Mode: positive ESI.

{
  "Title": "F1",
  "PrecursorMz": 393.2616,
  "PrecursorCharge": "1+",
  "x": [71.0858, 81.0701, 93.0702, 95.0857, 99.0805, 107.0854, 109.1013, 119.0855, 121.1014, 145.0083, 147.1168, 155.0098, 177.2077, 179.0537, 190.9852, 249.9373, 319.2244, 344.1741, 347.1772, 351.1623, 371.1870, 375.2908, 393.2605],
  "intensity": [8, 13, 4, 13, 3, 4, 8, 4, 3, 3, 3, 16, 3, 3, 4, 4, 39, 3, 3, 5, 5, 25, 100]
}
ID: Small ions: 147.1168 C11H15+, 121.1014 C9H13+, 119.0855 C9H11+, 109.1013 C8H13+, 107.0854 C8H11+, 99.0805 C6H11O+, 95.0857 C7H11+, 93.0702 C7H9+, 81.0701 C6H9+, 71.0858 C5H11+. No formula scored well. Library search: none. RT 7.1 min.

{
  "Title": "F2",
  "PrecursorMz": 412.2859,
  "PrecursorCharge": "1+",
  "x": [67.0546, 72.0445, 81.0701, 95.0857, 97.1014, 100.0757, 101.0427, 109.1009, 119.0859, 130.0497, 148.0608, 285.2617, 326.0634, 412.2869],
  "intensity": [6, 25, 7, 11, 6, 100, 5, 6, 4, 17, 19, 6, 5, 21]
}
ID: Small ions: 130.0497 C5H8NO3+, 109.1009 C8H13+, 100.0757 C5H10NO+, 97.1014 C7H13+, 95.0857 C7H11+, 81.0701 C6H9+, 72.0445 C3H6NO+, 67.0546 C5H7+. No formula scored well. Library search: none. RT 7.2 min.

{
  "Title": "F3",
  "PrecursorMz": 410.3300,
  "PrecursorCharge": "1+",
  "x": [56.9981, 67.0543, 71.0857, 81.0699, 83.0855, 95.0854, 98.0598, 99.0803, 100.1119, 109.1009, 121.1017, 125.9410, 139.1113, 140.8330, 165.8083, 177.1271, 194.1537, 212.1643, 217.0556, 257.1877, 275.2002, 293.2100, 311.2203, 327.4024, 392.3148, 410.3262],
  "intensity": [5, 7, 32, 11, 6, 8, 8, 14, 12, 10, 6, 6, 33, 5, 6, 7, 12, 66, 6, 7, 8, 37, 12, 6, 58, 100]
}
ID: Small ions: 139.1113 C9H15O+, 121.1017 C9H13+, 109.1009 C8H13+, 100.1119 C6H14N+, 99.0803 C6H11O+, 98.0598 C5H8NO+, 95.0854 C7H11+, 83.0855 C6H11+, 81.0699 C6H9+, 71.0857 C5H11+, 67.0543 C5H7+. No formula scored well. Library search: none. RT 7.2 min.

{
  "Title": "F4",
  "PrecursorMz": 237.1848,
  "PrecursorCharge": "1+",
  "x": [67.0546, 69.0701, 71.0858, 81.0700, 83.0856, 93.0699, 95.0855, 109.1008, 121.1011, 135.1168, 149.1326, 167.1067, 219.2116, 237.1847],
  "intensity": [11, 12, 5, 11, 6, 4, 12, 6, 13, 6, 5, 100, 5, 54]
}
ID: C15H25O2+; most likely C15H24O2 as [M+H]+. No structure assigned. RT 7.2 min.
Annotated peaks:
m/z 67.0546 C5H7+
m/z 69.0701 C5H9+
m/z 71.0858 C5H11+
m/z 81.0700 C6H9+
m/z 83.0856 C6H11+
m/z 93.0699 C7H9+
m/z 95.0855 C7H11+
m/z 109.1008 C8H13+
m/z 121.1011 C9H13+
m/z 135.1168 C10H15+
m/z 149.1326 C11H17+ loss of C4H8O2
m/z 167.1067 C10H15O2+ loss of C5H10
m/z 237.1847 precursor

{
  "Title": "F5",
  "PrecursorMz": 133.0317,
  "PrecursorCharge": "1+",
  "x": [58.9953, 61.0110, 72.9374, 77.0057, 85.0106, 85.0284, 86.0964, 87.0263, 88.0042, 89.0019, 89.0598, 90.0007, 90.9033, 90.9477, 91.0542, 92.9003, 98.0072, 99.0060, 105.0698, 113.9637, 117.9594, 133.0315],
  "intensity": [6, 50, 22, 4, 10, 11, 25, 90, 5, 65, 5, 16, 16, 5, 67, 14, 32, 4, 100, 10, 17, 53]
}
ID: Losses from the precursor: CH2O2 to 87.0263, CH4S to 85.0284. Small ions: 85.0284 C4H5O2+. No formula scored well. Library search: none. RT 7.3 min.

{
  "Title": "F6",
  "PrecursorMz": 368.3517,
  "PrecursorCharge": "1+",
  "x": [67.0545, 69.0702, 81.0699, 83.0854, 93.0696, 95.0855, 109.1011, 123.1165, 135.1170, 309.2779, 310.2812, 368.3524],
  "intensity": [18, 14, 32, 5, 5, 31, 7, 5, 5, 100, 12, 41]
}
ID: A weak lead: FA 18:1 ester of choline, C23H46NO2, [M]+. RT 7.4 min.
Annotated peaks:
m/z 67.0545 C5H7+
m/z 69.0702 C5H9+
m/z 81.0699 C6H9+
m/z 83.0854 C6H11+
m/z 93.0696 C7H9+
m/z 95.0855 C7H11+
m/z 109.1011 C8H13+
m/z 123.1165 C9H15+
m/z 135.1170 C10H15+
m/z 309.2779 C20H37O2+ loss of C3H9N
m/z 368.3524 precursor

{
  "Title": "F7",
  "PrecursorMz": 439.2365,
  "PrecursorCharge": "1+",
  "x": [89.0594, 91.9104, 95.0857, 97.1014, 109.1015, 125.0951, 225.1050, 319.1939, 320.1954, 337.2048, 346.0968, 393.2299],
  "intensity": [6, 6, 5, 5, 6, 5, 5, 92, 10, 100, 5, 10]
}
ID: Small ions: 109.1015 C8H13+, 97.1014 C7H13+, 95.0857 C7H11+, 89.0594 C4H9O2+. No formula scored well. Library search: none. RT 7.4 min.

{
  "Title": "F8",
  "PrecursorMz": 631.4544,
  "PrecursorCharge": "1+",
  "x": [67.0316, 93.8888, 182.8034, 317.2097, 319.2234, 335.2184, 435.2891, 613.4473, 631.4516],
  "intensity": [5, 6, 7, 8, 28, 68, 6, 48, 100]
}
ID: C36H64NaO7+; most likely C36H64O7 as [M+Na]+. No structure assigned. Likely class: Fatty Acyls. A better scan would help confirm this. RT 7.5 min.
Annotated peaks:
m/z 317.2097 C18H30NaO3+
m/z 319.2234 C18H32NaO3+
m/z 335.2184 C18H32NaO4+
m/z 631.4516 precursor

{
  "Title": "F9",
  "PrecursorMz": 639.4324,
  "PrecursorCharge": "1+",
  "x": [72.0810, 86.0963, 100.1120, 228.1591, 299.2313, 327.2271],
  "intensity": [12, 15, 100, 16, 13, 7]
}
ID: C33H59N4O8+; most likely C33H58N4O8 as [M+H]+. No structure assigned. A better scan would help confirm this. RT 7.5 min.
Annotated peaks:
m/z 72.0810 C4H10N+
m/z 86.0963 C5H12N+
m/z 100.1120 C6H14N+
m/z 228.1591 C12H22NO3+
m/z 327.2271 C17H31N2O4+
Structure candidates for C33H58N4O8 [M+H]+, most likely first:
Sporidesmolide-I, CC(C)CC1N=C(O)C(C(C)C)N=C(O)C(C(C)C)OC(=O)C(CC(C)C)N(C)C(=O)C(C(C)C)N=C(O)C(C(C)C)OC1=O (0.24)
CC(C)CC1NC(=O)C(C(C)C)NC(=O)CC(C)COC(=O)C(CC(C)C)N(C)C(=O)C(C(C)C)NC(=O)C(C(C)C)OC1=O (0.11)
none of these (0.65)

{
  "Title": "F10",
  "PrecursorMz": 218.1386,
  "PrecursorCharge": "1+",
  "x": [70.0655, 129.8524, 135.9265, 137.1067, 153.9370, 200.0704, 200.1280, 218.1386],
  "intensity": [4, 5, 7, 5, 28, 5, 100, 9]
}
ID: Ion formula probably C10H20NO4+. Another ion of the same compound would help confirm this. RT 7.7 min.
Annotated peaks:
m/z 70.0655 C4H8N+
m/z 200.1280 C10H18NO3+ loss of H2O
m/z 218.1386 precursor

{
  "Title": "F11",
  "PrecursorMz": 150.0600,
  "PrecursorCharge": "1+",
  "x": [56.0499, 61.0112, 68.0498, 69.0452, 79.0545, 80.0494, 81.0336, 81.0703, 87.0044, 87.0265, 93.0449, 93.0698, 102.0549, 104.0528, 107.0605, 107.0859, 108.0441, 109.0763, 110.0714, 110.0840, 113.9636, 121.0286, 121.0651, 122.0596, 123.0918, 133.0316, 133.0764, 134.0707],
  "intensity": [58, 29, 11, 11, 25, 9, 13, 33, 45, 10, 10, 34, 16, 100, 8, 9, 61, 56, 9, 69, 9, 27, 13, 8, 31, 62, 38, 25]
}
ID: Small ions: 102.0549 C4H8NO2+, 56.0499 C3H6N+. No formula scored well. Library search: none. RT 7.7 min.

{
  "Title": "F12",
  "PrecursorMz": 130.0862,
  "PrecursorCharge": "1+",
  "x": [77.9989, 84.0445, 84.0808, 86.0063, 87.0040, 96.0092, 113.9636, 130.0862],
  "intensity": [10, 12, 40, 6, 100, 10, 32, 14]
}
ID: Ion formula probably C6H12NO2+. Much of the strong signal is not assigned to this ion. RT 7.9 min.

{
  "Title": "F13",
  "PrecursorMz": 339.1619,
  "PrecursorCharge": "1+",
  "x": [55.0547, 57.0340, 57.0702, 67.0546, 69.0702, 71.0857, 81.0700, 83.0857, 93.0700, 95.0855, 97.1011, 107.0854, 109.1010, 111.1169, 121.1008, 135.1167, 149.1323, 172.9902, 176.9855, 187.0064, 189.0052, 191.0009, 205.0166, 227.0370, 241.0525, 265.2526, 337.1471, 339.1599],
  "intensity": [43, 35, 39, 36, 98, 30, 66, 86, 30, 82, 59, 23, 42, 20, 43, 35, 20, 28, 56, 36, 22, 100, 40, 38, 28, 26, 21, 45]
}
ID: Small ions: 149.1323 C11H17+, 135.1167 C10H15+, 121.1008 C9H13+, 111.1169 C8H15+, 109.1010 C8H13+, 107.0854 C8H11+, 97.1011 C7H13+, 95.0855 C7H11+, 93.0700 C7H9+, 83.0857 C6H11+, 81.0700 C6H9+, 71.0857 C5H11+, 69.0702 C5H9+, 67.0546 C5H7+, 57.0702 C4H9+, 57.0340 C3H5O+, 55.0547 C4H7+. No formula scored well. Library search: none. RT 7.9 min.

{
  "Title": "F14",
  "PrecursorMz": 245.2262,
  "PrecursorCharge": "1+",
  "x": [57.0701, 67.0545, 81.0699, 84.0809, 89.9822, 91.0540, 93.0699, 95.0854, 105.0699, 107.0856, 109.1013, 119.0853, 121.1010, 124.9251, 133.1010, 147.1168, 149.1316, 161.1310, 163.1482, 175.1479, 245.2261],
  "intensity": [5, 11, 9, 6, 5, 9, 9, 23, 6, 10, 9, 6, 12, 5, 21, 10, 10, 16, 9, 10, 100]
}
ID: Small ions: 163.1482 C12H19+, 147.1168 C11H15+, 133.1010 C10H13+, 121.1010 C9H13+, 119.0853 C9H11+, 109.1013 C8H13+, 107.0856 C8H11+, 105.0699 C8H9+, 95.0854 C7H11+, 93.0699 C7H9+, 91.0540 C7H7+, 81.0699 C6H9+, 67.0545 C5H7+, 57.0701 C4H9+. Often a marker: 91.0540 (benzyl or tropylium); isomers are possible. No formula scored well. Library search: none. RT 8.0 min.

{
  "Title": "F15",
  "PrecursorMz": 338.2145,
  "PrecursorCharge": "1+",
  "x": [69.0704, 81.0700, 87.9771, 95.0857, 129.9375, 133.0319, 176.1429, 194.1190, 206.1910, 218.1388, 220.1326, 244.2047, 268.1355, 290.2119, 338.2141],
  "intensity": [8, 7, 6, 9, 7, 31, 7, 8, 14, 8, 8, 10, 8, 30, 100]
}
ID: Losses from the precursor: CH4S to 290.2119. Small ions: 95.0857 C7H11+, 81.0700 C6H9+, 69.0704 C5H9+. No formula scored well. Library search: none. RT 8.0 min.

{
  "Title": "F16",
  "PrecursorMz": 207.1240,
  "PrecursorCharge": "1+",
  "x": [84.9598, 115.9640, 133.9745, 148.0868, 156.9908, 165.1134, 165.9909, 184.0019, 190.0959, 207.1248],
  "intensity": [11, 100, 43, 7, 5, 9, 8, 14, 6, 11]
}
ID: Ion formula probably C10H15N4O+. Another ion of the same compound would help confirm this. Much of the strong signal is not assigned to this ion. RT 8.0 min.

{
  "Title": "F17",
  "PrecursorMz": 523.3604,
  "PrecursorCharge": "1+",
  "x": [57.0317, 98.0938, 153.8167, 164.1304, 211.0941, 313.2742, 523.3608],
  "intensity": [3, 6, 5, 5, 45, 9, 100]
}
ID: Ion formula probably C28H52NaO7+. RT 8.4 min.
Annotated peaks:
m/z 211.0941 C9H16NaO4+
m/z 313.2742 C19H37O3+
m/z 523.3608 precursor

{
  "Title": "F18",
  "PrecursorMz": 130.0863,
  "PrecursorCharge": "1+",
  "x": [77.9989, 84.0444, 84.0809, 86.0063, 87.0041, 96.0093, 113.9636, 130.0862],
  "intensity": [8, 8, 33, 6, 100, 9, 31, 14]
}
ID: Ion formula probably C6H12NO2+. Much of the strong signal is not assigned to this ion. RT 8.5 min.

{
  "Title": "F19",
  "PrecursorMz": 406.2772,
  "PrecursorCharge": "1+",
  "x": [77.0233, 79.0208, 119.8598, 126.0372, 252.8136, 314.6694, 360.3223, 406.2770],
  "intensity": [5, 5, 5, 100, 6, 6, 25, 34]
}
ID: Small ions: 77.0233 C2H5O3+. Tentative formulas, best first: C24H40NO2S+ (score 0.09, explains 46%). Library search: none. RT 8.9 min.

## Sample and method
Source given for the study: C57BL/6N
Mass spectrometer: Q Exactive
Preparation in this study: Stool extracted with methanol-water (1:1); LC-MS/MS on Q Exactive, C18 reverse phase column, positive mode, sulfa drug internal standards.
This injection: extract: methanol-water (1:1); method: C18 reverse phase, positive mode, Q Exactive; material: control food; time: necropsy; latitude and longitude as deposited: 42.06 N, 87.67 W
Dataset: ONR Primary - Stool
Keywords: sleep, GNPS, ONR, Stool, Metabolomics
